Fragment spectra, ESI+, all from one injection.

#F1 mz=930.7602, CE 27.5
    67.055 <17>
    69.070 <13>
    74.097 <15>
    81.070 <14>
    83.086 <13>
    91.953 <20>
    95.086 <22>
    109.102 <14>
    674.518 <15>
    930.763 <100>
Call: Tentative composition C59H102NaO6+. tR 1254 s.

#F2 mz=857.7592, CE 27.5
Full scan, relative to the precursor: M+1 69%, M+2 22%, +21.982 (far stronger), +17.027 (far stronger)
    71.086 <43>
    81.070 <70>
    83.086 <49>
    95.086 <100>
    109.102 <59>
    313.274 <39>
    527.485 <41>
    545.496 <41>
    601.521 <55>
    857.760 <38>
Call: Fragment formulas: 601.521 C39H69O4+, 109.102 C8H13+, 95.086 C7H11+, 83.086 C6H11+, 81.070 C6H9+, 71.086 C5H11+. Ion C55H101O6+, likely [M+H]+ of C55H100O6; structure open. Estimated probability 0.76. tR 1248 s.

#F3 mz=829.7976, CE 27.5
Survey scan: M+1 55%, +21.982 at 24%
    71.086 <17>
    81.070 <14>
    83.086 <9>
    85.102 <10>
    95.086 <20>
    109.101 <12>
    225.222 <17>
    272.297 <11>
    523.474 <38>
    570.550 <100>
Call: Fragments with one fitting formula: 109.101 C8H13+, 95.086 C7H11+, 85.102 C6H13+, 83.086 C6H11+, 81.070 C6H9+, 71.086 C5H11+. tR 1248 s.

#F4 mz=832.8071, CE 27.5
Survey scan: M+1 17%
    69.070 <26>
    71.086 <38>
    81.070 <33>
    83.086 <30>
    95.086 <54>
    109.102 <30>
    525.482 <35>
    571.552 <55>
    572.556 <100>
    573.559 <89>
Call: Fragments with one fitting formula: 109.102 C8H13+, 95.086 C7H11+, 83.086 C6H11+, 81.070 C6H9+, 71.086 C5H11+, 69.070 C5H9+. tR 1242 s.

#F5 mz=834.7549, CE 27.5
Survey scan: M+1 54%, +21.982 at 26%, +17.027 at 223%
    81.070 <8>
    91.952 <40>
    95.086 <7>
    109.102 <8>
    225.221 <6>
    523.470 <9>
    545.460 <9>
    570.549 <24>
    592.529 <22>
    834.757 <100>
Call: Assigned ions: 592.529 C37H70NO4+, 570.549 C35H72NO4+, 523.470 C33H63O4+, 109.102 C8H13+, 95.086 C7H11+, 81.070 C6H9+. Tentative composition C52H100NO6+. Estimated probability 0.58. tR 1251 s.

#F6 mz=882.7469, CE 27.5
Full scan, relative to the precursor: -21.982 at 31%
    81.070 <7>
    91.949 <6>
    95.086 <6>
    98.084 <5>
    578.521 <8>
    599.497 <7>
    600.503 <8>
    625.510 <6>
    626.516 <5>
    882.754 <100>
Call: Tentative composition C54H101NNaO6+. Another ion of the same compound would help confirm this. Estimated probability 0.72. tR 1245 s.

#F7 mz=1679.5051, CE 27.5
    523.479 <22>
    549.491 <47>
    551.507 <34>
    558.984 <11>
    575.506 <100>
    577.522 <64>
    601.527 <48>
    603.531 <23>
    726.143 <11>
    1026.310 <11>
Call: The ion is C106H200NO12+. Another ion of the same compound would help confirm this. Some main peaks are unassigned, so the spectrum may be mixed. tR 1251 s.

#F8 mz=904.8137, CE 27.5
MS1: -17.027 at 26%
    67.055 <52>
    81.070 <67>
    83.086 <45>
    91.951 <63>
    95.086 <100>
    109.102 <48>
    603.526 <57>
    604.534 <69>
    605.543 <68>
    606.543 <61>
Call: Fragments with one fitting formula: 109.102 C8H13+, 95.086 C7H11+, 83.086 C6H11+, 81.070 C6H9+, 67.055 C5H7+. tR 1254 s.

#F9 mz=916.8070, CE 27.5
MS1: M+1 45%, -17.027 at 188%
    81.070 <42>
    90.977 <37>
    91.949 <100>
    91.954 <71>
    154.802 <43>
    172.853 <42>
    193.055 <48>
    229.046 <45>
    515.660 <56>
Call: Tentative composition C58H108NO6+. What was isolated is the M+2 isotope of that ion. tR 1251 s.

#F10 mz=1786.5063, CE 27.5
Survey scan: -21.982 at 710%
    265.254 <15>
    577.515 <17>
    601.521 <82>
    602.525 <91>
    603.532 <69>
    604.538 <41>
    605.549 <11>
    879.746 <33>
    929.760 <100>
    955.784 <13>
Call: Tentative composition C116H201O12+. Another ion of the same compound would help confirm this. Some main peaks are unassigned, so the spectrum may be mixed. tR 1246 s.

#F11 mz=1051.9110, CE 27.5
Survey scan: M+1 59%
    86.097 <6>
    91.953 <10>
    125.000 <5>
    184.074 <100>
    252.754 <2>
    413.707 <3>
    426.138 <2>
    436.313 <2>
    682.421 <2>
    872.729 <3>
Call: Fragments: 184.074 C5H15NO4P+, 86.097 C5H12N+. Ion C63H124N2O7P+, likely [M+NH4]+ of C63H120NO7P; structure open. Estimated probability 0.71. tR 1246 s.
Candidates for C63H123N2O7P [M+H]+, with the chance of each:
- CCCCCCCCC=CCCCCCCCCCCCCCC(=O)OC(C=CCCCCCCCCCCCCC)C(COP(=O)([O-])OCC[N+](C)(C)C)NC(=O)CCCCCCCCCCCCCCC: 0.06
- CCCCCCCCC=CCCCCCCCCCCCC(=O)OC(C=CCCCCCCCCCCCCC)C(COP(=O)([O-])OCC[N+](C)(C)C)NC(=O)CCCCCCCCCCCCCCCCC: 0.04
- other: 0.90

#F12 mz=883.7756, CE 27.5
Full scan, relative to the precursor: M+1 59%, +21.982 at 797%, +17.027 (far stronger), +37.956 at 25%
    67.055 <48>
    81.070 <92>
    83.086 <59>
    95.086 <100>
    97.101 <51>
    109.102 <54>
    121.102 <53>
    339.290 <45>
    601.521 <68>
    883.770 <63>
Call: Ion C57H103O6+, likely [M+H]+ of C57H102O6; structure open. Class: Glycerolipids. A better scan would help confirm this. Estimated probability 0.90. tR 1245 s.

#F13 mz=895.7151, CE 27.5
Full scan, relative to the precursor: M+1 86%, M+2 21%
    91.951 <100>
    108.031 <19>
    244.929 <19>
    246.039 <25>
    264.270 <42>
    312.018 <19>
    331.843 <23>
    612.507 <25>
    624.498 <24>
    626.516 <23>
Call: Tentative composition C55H100KO6+. Another ion of the same compound would help confirm this. tR 1254 s.

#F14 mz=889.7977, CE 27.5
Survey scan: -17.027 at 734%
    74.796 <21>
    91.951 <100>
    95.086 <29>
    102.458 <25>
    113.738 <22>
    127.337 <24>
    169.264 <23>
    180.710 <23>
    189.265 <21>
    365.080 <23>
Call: Tentative composition C55H105N2O6+. Another ion of the same compound would help confirm this. Some main peaks are unassigned, so the spectrum may be mixed. tR 1246 s.

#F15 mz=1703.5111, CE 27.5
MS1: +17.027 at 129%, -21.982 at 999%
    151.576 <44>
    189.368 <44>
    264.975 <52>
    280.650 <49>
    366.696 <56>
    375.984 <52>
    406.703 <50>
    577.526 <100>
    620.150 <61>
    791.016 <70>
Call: Tentative composition C108H200NO12+. Another ion of the same compound would help confirm this. Some main peaks are unassigned, so the spectrum may be mixed. tR 1243 s.

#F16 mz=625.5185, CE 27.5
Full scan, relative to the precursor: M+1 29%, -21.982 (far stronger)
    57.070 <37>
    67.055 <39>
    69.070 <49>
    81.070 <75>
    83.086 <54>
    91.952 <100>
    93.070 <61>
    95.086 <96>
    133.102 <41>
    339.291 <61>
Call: Fragments: 339.291 C21H39O3+, 95.086 C7H11+, 93.070 C7H9+, 83.086 C6H11+, 81.070 C6H9+, 69.070 C5H9+. The ion is C41H69O4+. Class: Glycerolipids. Estimated probability 0.99. tR 1243 s.

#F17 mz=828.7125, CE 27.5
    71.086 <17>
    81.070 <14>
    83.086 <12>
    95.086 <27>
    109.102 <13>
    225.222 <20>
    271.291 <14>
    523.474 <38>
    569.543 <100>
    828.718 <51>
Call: Tentative composition C51H96NaO6+. Class: Glycerolipids. What was isolated is the M+1 isotope of that ion. Estimated probability 0.84. The spectrum may be mixed. tR 1245 s.

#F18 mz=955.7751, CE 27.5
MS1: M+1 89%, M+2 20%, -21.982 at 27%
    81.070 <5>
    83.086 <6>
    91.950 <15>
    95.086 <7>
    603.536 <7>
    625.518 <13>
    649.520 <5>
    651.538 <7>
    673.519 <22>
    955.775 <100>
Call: Tentative composition C61H104NaO6+. tR 1245 s.

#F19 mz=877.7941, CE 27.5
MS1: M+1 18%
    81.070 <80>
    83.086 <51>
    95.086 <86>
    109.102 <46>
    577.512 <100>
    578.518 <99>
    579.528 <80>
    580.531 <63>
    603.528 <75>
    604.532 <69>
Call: Tentative composition C54H105N2O6+. Another ion of the same compound would help confirm this. Estimated probability 0.60. tR 1248 s.

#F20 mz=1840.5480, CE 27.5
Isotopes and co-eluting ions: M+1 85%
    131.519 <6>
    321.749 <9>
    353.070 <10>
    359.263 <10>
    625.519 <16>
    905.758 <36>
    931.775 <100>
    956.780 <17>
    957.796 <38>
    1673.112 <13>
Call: The ion is C118H208NaO12+. Another ion of the same compound would help confirm this. Some main peaks are unassigned, so the spectrum may be mixed. tR 1254 s.

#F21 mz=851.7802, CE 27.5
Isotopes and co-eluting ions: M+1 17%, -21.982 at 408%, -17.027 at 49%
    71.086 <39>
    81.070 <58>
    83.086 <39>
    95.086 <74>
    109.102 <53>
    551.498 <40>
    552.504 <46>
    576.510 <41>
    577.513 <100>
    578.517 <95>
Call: Tentative composition C52H103N2O6+. Another ion of the same compound would help confirm this. Estimated probability 0.65. tR 1248 s.

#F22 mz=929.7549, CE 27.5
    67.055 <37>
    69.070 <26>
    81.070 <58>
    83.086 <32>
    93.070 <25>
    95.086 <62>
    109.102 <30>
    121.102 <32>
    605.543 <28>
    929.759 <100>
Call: Tentative composition C59H102NaO6+. The spectrum may be mixed. tR 1254 s.

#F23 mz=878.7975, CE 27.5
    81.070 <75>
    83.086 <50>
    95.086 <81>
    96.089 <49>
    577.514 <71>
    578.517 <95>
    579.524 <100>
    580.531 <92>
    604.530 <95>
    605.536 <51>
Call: Fragments with one fitting formula: 95.086 C7H11+, 83.086 C6H11+, 81.070 C6H9+. tR 1251 s.

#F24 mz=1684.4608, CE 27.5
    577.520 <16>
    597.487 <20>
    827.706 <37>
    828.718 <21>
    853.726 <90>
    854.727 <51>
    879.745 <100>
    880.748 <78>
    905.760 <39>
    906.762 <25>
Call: The ion is C106H196NaO12+. Another ion of the same compound would help confirm this. Some main peaks are unassigned, so the spectrum may be mixed. tR 1251 s.

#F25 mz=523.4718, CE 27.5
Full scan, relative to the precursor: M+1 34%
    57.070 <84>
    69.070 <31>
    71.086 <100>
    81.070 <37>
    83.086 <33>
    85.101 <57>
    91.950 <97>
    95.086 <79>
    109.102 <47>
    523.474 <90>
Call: Main product ions: 95.086 C7H11+, 71.086 C5H11+, 57.070 C4H9+. Tentative composition C33H63O4+. tR 1254 s.

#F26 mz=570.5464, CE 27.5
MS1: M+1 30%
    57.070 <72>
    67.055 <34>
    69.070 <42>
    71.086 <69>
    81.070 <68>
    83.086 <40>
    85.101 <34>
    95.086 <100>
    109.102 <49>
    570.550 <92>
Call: Candidate ion formulas, none certain: C35H72NO4+, score 0.74. Under C35H72NO4+: fragment formulas: 109.102 C8H13+, 95.086 C7H11+, 81.070 C6H9+, 71.086 C5H11+, 69.070 C5H9+, 57.070 C4H9+. tR 1248 s.

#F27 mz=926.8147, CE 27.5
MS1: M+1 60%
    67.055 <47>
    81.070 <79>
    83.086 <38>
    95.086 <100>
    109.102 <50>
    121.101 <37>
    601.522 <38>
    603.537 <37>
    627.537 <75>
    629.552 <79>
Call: Tentative composition C59H106NO6+. tR 1250 s.

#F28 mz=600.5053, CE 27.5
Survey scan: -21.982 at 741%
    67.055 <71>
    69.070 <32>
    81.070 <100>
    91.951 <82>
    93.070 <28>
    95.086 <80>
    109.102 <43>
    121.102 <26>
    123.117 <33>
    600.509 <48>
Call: Fragments with one fitting formula: 123.117 C9H15+, 121.102 C9H13+, 109.102 C8H13+, 95.086 C7H11+, 93.070 C7H9+, 81.070 C6H9+, 69.070 C5H9+, 67.055 C5H7+. tR 1251 s.

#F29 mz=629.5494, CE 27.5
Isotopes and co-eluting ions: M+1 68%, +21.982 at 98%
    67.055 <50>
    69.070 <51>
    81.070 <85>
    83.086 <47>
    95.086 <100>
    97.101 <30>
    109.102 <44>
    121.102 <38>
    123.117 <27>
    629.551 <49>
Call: Peaks explained: 109.102 C8H13+, 95.086 C7H11+, 83.086 C6H11+, 81.070 C6H9+, 69.070 C5H9+, 67.055 C5H7+. Tentative composition C41H73O4+. tR 1246 s.

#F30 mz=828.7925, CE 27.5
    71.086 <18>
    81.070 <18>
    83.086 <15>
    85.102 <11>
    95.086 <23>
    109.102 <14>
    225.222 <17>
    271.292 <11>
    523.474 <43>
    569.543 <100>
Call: Fragments with one fitting formula: 109.102 C8H13+, 95.086 C7H11+, 85.102 C6H13+, 83.086 C6H11+, 81.070 C6H9+, 71.086 C5H11+. The spectrum may be mixed. tR 1249 s.

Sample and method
Acquired on: Thermo Q Exactive Orbitrap
Study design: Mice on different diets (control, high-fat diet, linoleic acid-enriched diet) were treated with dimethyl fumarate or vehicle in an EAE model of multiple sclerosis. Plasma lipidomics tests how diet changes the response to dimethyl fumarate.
Run type: pooled QC
Sample metadata: chromatography: Reversed phase; Thermo Acclaim C30 (150 x 2.1mm,3um); material: Blood (plasma)
Data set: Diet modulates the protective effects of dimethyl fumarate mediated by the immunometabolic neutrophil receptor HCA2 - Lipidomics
